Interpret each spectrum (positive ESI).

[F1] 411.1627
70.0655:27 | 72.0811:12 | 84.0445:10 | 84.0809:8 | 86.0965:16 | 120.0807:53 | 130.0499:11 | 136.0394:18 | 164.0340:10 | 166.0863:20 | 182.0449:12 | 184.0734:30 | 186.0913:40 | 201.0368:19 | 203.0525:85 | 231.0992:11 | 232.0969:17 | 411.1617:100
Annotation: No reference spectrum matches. No confident formula. Neutral losses: C6H12O6 to 231.0992. Fragments with one fitting formula: 130.0499 C5H8NO3+, 120.0807 C8H10N+, 86.0965 C5H12N+, 84.0809 C5H10N+, 84.0445 C4H6NO+, 72.0811 C4H10N+, 70.0655 C4H8N+. Commonly read as 120.0807 (phenylalanine immonium), 70.0655 (proline immonium), though other structures fit. tR 128 s.

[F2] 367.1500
70.0656:60 [C4H8N+] | 72.0811:100 [C4H10N+] | 84.0446:40 [C4H6NO+] | 84.0808:54 [C5H10N+] | 86.0965:96 [C5H12N+] | 110.0713:45 | 114.0663:54 | 129.1021:39 [C6H13N2O+] | 136.0757:66 [C8H10NO+] | 144.0809:72 [C10H10N+] | 147.0437:30 [C9H7O2+] | 159.1127:28 [C7H15N2O2+] | 162.0550:53 [C9H8NO2+] | 188.0702:51 [C11H10NO2+] | 229.0973:34 [C13H13N2O2+] | 332.1114:38 [C17H18NO6+ loss of H2O + NH3] | 349.1396:30 [C17H21N2O6+ loss of H2O] | 367.1497:31 [C17H23N2O7+ precursor]
Annotation: Tentatively 1-beta-D-Glucopyranosyl-L-tryptophan, NC(Cc1cn(C2OC(CO)C(O)C(O)C2O)c2ccccc12)C(=O)O or a related isomer (C17H22N2O7, [M+H]+). A better scan would help confirm this. tR 80 s.
Candidates for C17H22N2O7 [M+H]+, with the chance of each: Tryptophan 2-C-mannoside, NC(Cc1c(C2OC(CO)C(O)C(O)C2O)[nH]c2ccccc12)C(=O)O, p=0.30 | 1-beta-D-Glucopyranosyl-L-tryptophan, NC(Cc1cn(C2OC(CO)C(O)C(O)C2O)c2ccccc12)C(=O)O, p=0.09 | O=C(O)C1Cc2c([nH]c3ccccc23)C(C(O)C(O)C(O)C(O)CO)N1, p=0.05 | something else, p=0.56

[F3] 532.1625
70.0655:8 [C4H8N+] | 72.0811:7 [C4H10N+] | 85.0285:17 [C4H5O2+] | 97.0284:7 [C5H5O2+] | 127.0392:10 [C6H7O3+] | 137.0595:8 [C8H9O2+] | 162.0222:8 | 162.0550:100 [C9H8NO2+] | 163.0586:10 | 167.0703:9 [C9H11O3+] | 179.0488:14 [C13H7O+] | 183.0650:9 [C9H11O4+] | 190.0498:44 [C10H8NO3+] | 208.0605:75 [C10H10NO4+] | 209.0641:12 | 225.0763:10 [C11H13O5+] | 308.0911:7 | 370.1137:8 [C16H20NO9+]
Annotation: Likely formula C22H29NO14 ([M+H]+, ion C22H30NO14+). tR 71 s.

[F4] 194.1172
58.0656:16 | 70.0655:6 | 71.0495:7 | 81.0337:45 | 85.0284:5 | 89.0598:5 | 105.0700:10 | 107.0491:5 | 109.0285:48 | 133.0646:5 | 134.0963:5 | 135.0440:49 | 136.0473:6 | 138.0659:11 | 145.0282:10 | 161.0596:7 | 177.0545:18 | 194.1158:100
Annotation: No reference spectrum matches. Ranked ion formulas (unconfirmed): C11H16NO2+, score 0.79. Top candidate: [M+H]+ of C11H15NO2. If C11H16NO2+: main product ions: 135.0440 C8H7O2+, 134.0963 C9H12N+, 133.0646 C9H9O+, 109.0285 C6H5O2+, 107.0491 C7H7O+, 105.0700 C8H9+, 85.0284 C4H5O2+, 81.0337 C5H5O+, 71.0495 C4H7O+, 70.0655 C4H8N+, 58.0656 C3H8N+. Neutral losses: C3H9N to 135.0440. tR 67 s.

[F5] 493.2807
84.0808:7 [C5H10N+] | 98.0964:18 [C6H12N+] | 100.0756:12 [C5H10NO+] | 112.1120:12 [C7H14N+] | 119.0491:17 [C8H7O+] | 120.0572:11 [C8H8O+•] | 129.1385:8 [C7H17N2+] | 155.1178:39 [C8H15N2O+] | 212.1755:6 [C11H22N3O+] | 214.1912:9 [C11H24N3O+] | 229.2021:17 [C11H25N4O+] | 251.0699:22 [C16H11O3+] | 265.0854:56 [C17H13O3+] | 266.0887:10 | 322.1432:7 [C20H20NO3+] | 450.2389:5 [C26H32N3O4+ loss of C2H5N] | 464.2538:7 [C27H34N3O4+ loss of CH3N] | 493.2805:100 [C28H37N4O4+ precursor]
Annotation: Tentatively O=C1C2c3cc(ccc3OC2c2ccc(O)cc2)C2CC(O)=NCCCN1CCCCNCCCN2 or a related isomer (C28H36N4O4, [M+H]+). tR 129 s.
Candidates for C28H36N4O4 [M+H]+, with the chance of each: O=C1C2c3cc(ccc3OC2c2ccc(O)cc2)C2CC(O)=NCCCN1CCCCNCCCN2, p=0.35 | O=C1CC2NCCCNCCCCN(CCCN1)C(=O)C=Cc1ccc(O)c(c1)Oc1ccc2cc1, p=0.12 | O=C1CC2NCCCNCCCCN(CCCN1)C(=O)C1c3c(cccc32)OC1c1ccc(O)cc1, p=0.11 | O=C1CC2NCCCCNCCCN(CCCN1)C(=O)C1c3cc2ccc3OC1c1ccc(O)cc1, p=0.06 | something else, p=0.36

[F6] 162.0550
69.0338:2 [C4H5O+ loss of C5H3NO] | 80.9452:2 | 85.0285:4 [C4H5O2+ loss of C5H3N] | 103.0390:1 | 105.0334:2 [C7H5O+ loss of C2H3NO] | 116.0494:5 [C8H6N+ loss of CH2O2] | 116.9661:5 | 117.0540:1 | 127.0386:1 | 131.0491:2 | 134.0600:10 [C8H8NO+ loss of CO] | 135.0440:2 [C8H7O2+ loss of HCN] | 138.9859:1 | 139.9820:15 | 144.0443:8 [C9H6NO+ loss of H2O] | 145.0287:1 [C9H5O2+ loss of NH3] | 148.0392:1 [C8H6NO2+ loss of CH2] | 162.0549:100 [C9H8NO2+ precursor]
Annotation: Likely formula C9H7NO2 ([M+H]+, ion C9H8NO2+). tR 97 s.
Candidates for C9H7NO2 [M+H]+, with the chance of each: 2,4-Quinolinediol, Oc1cc(O)c2ccccc2n1, p=0.13 | 2,3-dihydroisoquinoline-1,4-dione, O=C1CNC(=O)c2ccccc21, p=0.04 | quinoline-2,6-diol, Oc1ccc2nc(O)ccc2c1, p=0.03 | 1,2-dihydroisoquinoline-3,4-dione, O=C1NCc2ccccc2C1=O, p=0.03 | something else, p=0.77

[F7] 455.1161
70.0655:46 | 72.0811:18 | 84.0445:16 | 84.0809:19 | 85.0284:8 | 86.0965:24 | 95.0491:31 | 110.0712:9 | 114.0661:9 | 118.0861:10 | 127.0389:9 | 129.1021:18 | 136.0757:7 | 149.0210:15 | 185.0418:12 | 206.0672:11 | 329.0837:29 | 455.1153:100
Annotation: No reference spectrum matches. No confident formula. Fragments with one fitting formula: 118.0861 C5H12NO2+, 114.0661 C4H8N3O+, 86.0965 C5H12N+, 85.0284 C4H5O2+, 84.0809 C5H10N+, 84.0445 C4H6NO+, 72.0811 C4H10N+, 70.0655 C4H8N+. Commonly read as 84.0809 (lysine or pipecolate immonium), 84.0445 (glutamate or glutamine fragment), 70.0655 (proline immonium), though other structures fit. tR 102 s.

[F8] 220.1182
60.0448:10 [C2H6NO+] | 72.0446:8 [C3H6NO+] | 85.0648:8 [C5H9O+] | 86.0965:8 [C5H12N+] | 90.0549:100 [C3H8NO2+] | 98.0236:9 [C4H4NO2+] | 103.0753:8 [C5H11O2+] | 116.0341:16 [C4H6NO3+] | 124.0756:11 [C7H10NO+ loss of C2H8O4] | 130.0650:5 [C9H8N+ loss of H10O5] | 132.1018:8 [C6H14NO2+ loss of C3H4O3] | 142.0862:6 [C7H12NO2+ loss of C2H6O3] | 158.0600:10 | 173.1284:5 | 175.0865:34 | 184.0967:21 [C9H14NO3+ loss of 2 H2O] | 202.1072:28 [C9H16NO4+ loss of H2O] | 220.1180:28 [C9H18NO5+ precursor]
Annotation: [M+H]+ of C9H17NO5, probably pantothenic acid, CC(C)(CO)C(O)C(=O)NCCC(=O)O. tR 34 s.
Candidates for C9H17NO5 [M+H]+, with the chance of each: pantothenic acid, CC(C)(CO)C(O)C(=O)NCCC(=O)O, p=0.88 | something else, p=0.12

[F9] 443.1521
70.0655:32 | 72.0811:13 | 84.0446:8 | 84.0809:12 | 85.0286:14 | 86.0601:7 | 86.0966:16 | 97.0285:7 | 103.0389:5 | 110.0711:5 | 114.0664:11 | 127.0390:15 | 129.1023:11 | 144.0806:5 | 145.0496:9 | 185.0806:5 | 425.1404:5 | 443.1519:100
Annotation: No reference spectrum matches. Ranked ion formulas (unconfirmed): C16H23N6O9+, score 0.61. Top candidate: [M+H]+ of C16H22N6O9. If C16H23N6O9+: fragment formulas: 425.1404 C16H21N6O8+, 185.0806 C9H13O4+, 145.0496 C6H9O4+, 144.0806 C10H10N+, 129.1023 C6H13N2O+, 127.0390 C6H7O3+, 114.0664 C4H8N3O+, 110.0711 C5H8N3+, 103.0389 C4H7O3+, 97.0285 C5H5O2+, 86.0966 C5H12N+, 86.0601 C4H8NO+, 85.0286 C4H5O2+, 84.0809 C5H10N+, 84.0446 C4H6NO+, 72.0811 C4H10N+, 70.0655 C4H8N+. Neutral losses: H2O to 425.1404. tR 83 s.

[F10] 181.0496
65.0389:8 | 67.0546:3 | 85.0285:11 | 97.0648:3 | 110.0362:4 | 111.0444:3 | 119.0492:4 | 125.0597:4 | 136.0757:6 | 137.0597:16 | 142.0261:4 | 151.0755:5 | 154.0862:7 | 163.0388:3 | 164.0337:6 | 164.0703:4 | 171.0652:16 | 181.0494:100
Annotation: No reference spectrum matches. No confident formula. Neutral losses: H2O to 163.0388, CO2 to 137.0597. Fragments with one fitting formula: 111.0444 C6H7O2+, 85.0285 C4H5O2+, 67.0546 C5H7+, 65.0389 C5H5+. tR 42 s.

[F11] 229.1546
55.0183:2 [C3H3O+] | 58.0656:2 [C3H8N+] | 60.0812:6 [C3H10N+] | 70.0654:9 [C4H8N+] | 112.0505:1 | 114.0549:1 [C5H8NO2+] | 114.0661:1 | 116.0705:1 | 124.0756:2 [C7H10NO+] | 127.0323:6 | 142.0862:17 [C7H12NO2+ loss of C4H9NO] | 143.0898:1 | 169.0972:1 [C8H13N2O2+ loss of C3H8O] | 170.0810:1 [C8H12NO3+ loss of C3H9N] | 184.1089:1 | 186.1058:3 | 229.1546:100 [C11H21N2O3+ precursor]
Annotation: [M]+ of C11H21N2O3; best candidate, uncertain: Tmap, CC(C(=O)N1CCCC1C(=O)[O-])[N+](C)(C)C. tR 20 s.
Candidates for C11H20N2O3 [M]+, with the chance of each: Tmap, CC(C(=O)N1CCCC1C(=O)[O-])[N+](C)(C)C, p=0.68 | something else, p=0.32

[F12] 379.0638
85.0285:14 [C4H5O2+] | 95.0491:11 [C6H7O+] | 123.0441:15 [C7H7O2+] | 137.0596:35 [C8H9O2+] | 140.0467:52 [C7H8O3+•] | 147.0440:54 [C9H7O2+ coumaroyl acylium] | 151.0390:7 [C8H7O3+] | 155.0703:70 [C8H11O3+] | 156.0740:8 | 169.0260:28 [C9H6NaO2+] | 181.0495:10 [C9H9O4+] | 183.0650:26 [C9H11O4+] | 199.0600:100 [C9H11O5+] | 200.0634:16 | 233.0268:93 [C6H10NaO8+] | 236.0918:25 | 254.1021:10 | 379.0636:31 [C15H16NaO10+ precursor]
Annotation: [M+Na]+ of C15H16O10, probably Coumaroyl + C6H9O8, O=C(C=Cc1ccc(O)cc1)OC(C(=O)O)C(O)C(O)C(O)C(=O)O. tR 65 s.
Candidates for C15H16O10 [M+Na]+, with the chance of each: Coumaroyl + C6H9O8, O=C(C=Cc1ccc(O)cc1)OC(C(=O)O)C(O)C(O)C(O)C(=O)O, p=0.76 | something else, p=0.24

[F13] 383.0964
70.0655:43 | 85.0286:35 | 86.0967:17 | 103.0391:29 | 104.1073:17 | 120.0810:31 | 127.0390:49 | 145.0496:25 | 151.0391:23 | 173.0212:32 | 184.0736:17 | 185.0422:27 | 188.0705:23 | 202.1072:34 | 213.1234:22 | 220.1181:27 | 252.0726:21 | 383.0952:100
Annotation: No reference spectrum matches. Ranked ion formulas (unconfirmed): C11H20N4O9P+, score 0.11. Fragments with one fitting formula: 120.0810 C8H10N+, 104.1073 C5H14NO+, 103.0391 C4H7O3+, 86.0967 C5H12N+, 85.0286 C4H5O2+, 70.0655 C4H8N+. Commonly read as 120.0810 (phenylalanine immonium), 104.1073 (choline), 70.0655 (proline immonium), though other structures fit. tR 55 s.

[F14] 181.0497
65.0390:6 [C5H5+] | 70.0655:5 | 84.0810:4 | 85.0285:9 [C4H5O2+ loss of C5H4O2] | 86.0966:4 | 93.0700:5 [C7H9+ loss of C2O4] | 111.0441:4 | 121.0648:100 | 122.0680:9 | 135.0916:4 | 136.0758:8 | 138.0913:8 | 153.1022:9 | 163.0390:7 [C9H7O3+ loss of H2O] | 163.0867:5 | 164.0705:10 | 171.0652:13 | 181.0495:75 [C9H9O4+ precursor]
Annotation: [M+H-H2O]+ of C9H10O5; best candidate, uncertain: Syringic acid, COc1cc(C(=O)O)cc(OC)c1O. tR 70 s.
Candidates for C9H10O5 [M+H-H2O]+, with the chance of each: Syringic acid, COc1cc(C(=O)O)cc(OC)c1O, p=0.63 | something else, p=0.37

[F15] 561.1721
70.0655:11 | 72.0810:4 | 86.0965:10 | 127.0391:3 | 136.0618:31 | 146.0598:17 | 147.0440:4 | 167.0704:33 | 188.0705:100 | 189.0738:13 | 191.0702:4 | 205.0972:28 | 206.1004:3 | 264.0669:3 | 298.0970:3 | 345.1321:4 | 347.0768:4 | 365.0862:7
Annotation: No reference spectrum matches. No confident formula. Fragments with one fitting formula: 86.0965 C5H12N+, 70.0655 C4H8N+. tR 68 s.

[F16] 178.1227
58.0656:22 [C3H8N+] | 59.0735:2 | 91.0542:12 [C7H7+ loss of C4H9NO] | 109.0760:6 | 117.0335:3 | 119.0491:49 [C8H7O+ loss of C3H9N] | 120.0524:4 | 123.0916:3 | 128.9506:2 | 133.0649:2 | 145.0284:9 | 146.0320:1 | 146.9612:2 | 147.0439:2 | 149.0123:1 | 149.0597:1 | 160.0759:1 | 178.1226:100 [C11H16NO+ precursor]
Annotation: Ion formula C11H16NO+; adduct and structure open. A better scan would help confirm this. tR 81 s.
Candidates for C11H16NO [M]+, with the chance of each: (2-formylphenyl)methyl-trimethylazanium, C[N+](C)(C)Cc1ccccc1C=O, p=0.34 | (3-formylphenyl)methyl-trimethylazanium, C[N+](C)(C)Cc1cccc(C=O)c1, p=0.17 | trimethyl(phenacyl)azanium, C[N+](C)(C)CC(=O)c1ccccc1, p=0.07 | (4-formylphenyl)methyl-trimethylazanium, C[N+](C)(C)Cc1ccc(C=O)cc1, p=0.05 | something else, p=0.37

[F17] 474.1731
70.0654:2 | 86.0966:5 [C5H12N+] | 132.0444:5 [C8H6NO+] | 146.0601:2 | 188.0706:10 [C11H10NO2+] | 205.0974:3 | 259.1189:5 | 284.1135:3 | 302.1243:5 | 327.1191:3 | 345.1308:100 [C15H17N6O4+] | 346.1337:20 | 474.1728:7 [C20H24N7O7+ precursor]
Annotation: Tentatively Folinic acid, Nc1nc(=O)c2c([nH]1)NCC(CNc1ccc(C(=O)NC(CCC(=O)O)C(=O)O)cc1)N2C=O or a related isomer (C20H23N7O7, [M+H]+). tR 59 s.
Candidates for C20H23N7O7 [M+H]+, with the chance of each: Folinic acid, Nc1nc(=O)c2c([nH]1)NCC(CNc1ccc(C(=O)NC(CCC(=O)O)C(=O)O)cc1)N2C=O, p=0.34 | 10-Formyltetrahydrofolate, Nc1nc2c(c(=O)[nH]1)NC(CN(C=O)c1ccc(C(=O)NC(CCC(=O)O)C(=O)O)cc1)CN2, p=0.09 | CN1C(=O)c2nc(N)nc(=O)n2CC1CNc1ccc(C(=O)NC(CCC(=O)O)C(=O)O)cc1, p=0.03 | something else, p=0.54

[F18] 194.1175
58.0656:17 [C3H8N+] | 89.0596:2 | 107.0488:3 [C7H7O+ loss of C4H9NO] | 135.0440:51 [C8H7O2+ loss of C3H9N] | 136.0476:5 | 138.0659:5 | 141.9703:3 | 170.9733:5 | 171.0378:2 | 188.9242:3 | 194.1175:100 [C11H16NO2+ precursor]
Annotation: Likely formula C11H15NO2 ([M+H]+, ion C11H16NO2+). A better scan would help confirm this. tR 3 s.
Candidates for C11H15NO2 [M+H]+, with the chance of each: Butyl 4-aminobenzoate, CCCCOC(=O)c1ccc(N)cc1, p=0.23 | 1,3-Benzodioxolylbutanamine, CCC(N)Cc1ccc2c(c1)OCO2, p=0.03 | CNC(C)Cc1cccc(C(=O)O)c1 (in silico), p=0.03 | something else, p=0.71

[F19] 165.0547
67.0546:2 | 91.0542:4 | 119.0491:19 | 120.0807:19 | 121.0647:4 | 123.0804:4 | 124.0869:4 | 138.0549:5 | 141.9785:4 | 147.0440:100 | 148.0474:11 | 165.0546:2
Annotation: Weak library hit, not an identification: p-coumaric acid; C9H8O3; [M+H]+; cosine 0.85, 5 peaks. Ranked ion formulas (unconfirmed): C9H9O3+, score 0.94. Top candidate: [M+H]+ of C9H8O3. If C9H9O3+: fragment formulas: 147.0440 C9H7O2+, 119.0491 C8H7O+. Neutral losses: H2O to 147.0440, CH2O2 to 119.0491. tR 81 s.

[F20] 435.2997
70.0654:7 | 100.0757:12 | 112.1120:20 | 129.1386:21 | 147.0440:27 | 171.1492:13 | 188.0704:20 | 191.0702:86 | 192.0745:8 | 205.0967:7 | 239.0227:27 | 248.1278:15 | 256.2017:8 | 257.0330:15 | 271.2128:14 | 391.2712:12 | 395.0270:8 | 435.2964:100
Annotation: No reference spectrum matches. No confident formula. Fragments with one fitting formula: 129.1386 C7H17N2+, 112.1120 C7H14N+, 70.0654 C4H8N+. tR 65 s.

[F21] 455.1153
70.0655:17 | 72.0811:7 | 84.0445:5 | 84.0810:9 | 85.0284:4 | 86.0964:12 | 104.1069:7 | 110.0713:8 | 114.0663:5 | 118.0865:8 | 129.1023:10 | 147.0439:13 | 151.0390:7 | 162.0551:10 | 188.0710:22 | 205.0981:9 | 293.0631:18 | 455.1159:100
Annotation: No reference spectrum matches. Ranked ion formulas (unconfirmed): C14H24N4O11P+, score 0.11. Neutral losses: C6H10O5 to 293.0631. Fragments with one fitting formula: 118.0865 C5H12NO2+, 104.1069 C5H14NO+, 86.0964 C5H12N+, 85.0284 C4H5O2+, 84.0810 C5H10N+, 84.0445 C4H6NO+, 72.0811 C4H10N+, 70.0655 C4H8N+. Commonly read as 104.1069 (choline), 86.0964 (leucine or isoleucine immonium), 84.0810 (lysine or pipecolate immonium), though other structures fit. tR 54 s.

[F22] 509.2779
58.0656:5 [C3H8N+] | 70.0656:7 [C4H8N+] | 72.0811:7 [C4H10N+] | 84.0809:19 [C5H10N+] | 112.1121:73 [C7H14N+] | 129.1385:92 [C7H17N2+] | 130.1420:6 | 136.0617:37 | 136.0754:5 [C8H10NO+] | 155.1178:8 [C8H15N2O+] | 298.0972:10 | 307.0590:10 [C18H11O5+] | 364.1178:37 [C21H18NO5+] | 365.1217:10 | 435.1912:17 [C25H27N2O5+ loss of C3H10N2] | 436.1951:4 | 492.2487:8 [C28H34N3O5+ loss of NH3] | 509.2756:100 [C28H37N4O5+ precursor]
Annotation: Likely formula C28H36N4O5 ([M+H]+, ion C28H37N4O5+). A better scan would help confirm this. tR 69 s.

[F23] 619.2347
70.0654:14 [C4H8N+] | 81.0337:23 [C5H5O+] | 84.0445:9 [C4H6NO+] | 85.0285:10 [C4H5O2+] | 86.0965:8 [C5H12N+] | 97.0285:9 [C5H5O2+] | 109.0284:21 [C6H5O2+] | 111.0440:13 [C6H7O2+] | 120.0808:31 [C8H10N+] | 130.0498:10 [C5H8NO3+] | 166.0862:30 [C9H12NO2+] | 186.0910:8 [C12H12NO+] | 208.0604:100 [C10H10NO4+] | 232.0974:14 [C13H14NO3+] | 238.0712:19 [C11H12NO5+] | 278.1024:19 [C14H16NO5+] | 373.1385:57 [C16H23NO9+•] | 374.1438:10
Annotation: Likely formula C26H38N2O15 ([M+H]+, ion C26H39N2O15+). tR 81 s.

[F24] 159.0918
55.9349:4 | 97.0077:2 | 106.9920:3 | 113.9637:7 | 115.0543:2 | 117.0573:3 | 118.0651:13 [C8H8N+ loss of C2H3N] | 125.0026:6 | 128.9507:4 | 130.0651:20 [C9H8N+ loss of CH3N] | 131.0679:2 | 131.9742:3 | 132.0807:66 [C9H10N+ loss of HCN] | 133.0842:6 | 135.9453:2 | 142.0652:10 [C10H8N+ loss of NH3] | 146.9614:2 | 159.0918:100 [C10H11N2+ precursor]
Annotation: Likely formula C10H10N2 ([M+H]+, ion C10H11N2+). tR 56 s.
Candidates for C10H10N2 [M+H]+, with the chance of each: 1,2,3,4-tetrahydropyrrolo[2,3-b]indole, c1ccc2c3c([nH]c2c1)NCC3, p=0.14 | something else, p=0.86

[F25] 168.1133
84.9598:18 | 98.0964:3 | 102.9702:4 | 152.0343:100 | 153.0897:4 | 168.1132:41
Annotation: Tentative composition C8H14N3O+. A better scan would help confirm this. Much of the strong signal is not assigned to this ion. tR 74 s.

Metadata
Organism or sample type: Mus musculus
Mass spectrometer: Q Exactive
Preparation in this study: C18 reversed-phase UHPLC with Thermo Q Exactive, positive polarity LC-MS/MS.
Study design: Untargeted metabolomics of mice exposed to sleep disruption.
Sample: method: C18 reversed-phase UHPLC, positive mode, Q Exactive; treatment: sleep disruption (group not specified); strain: C57BL/6N
Project: ONR MouseStudy
Tags: Sleep disruption
Repository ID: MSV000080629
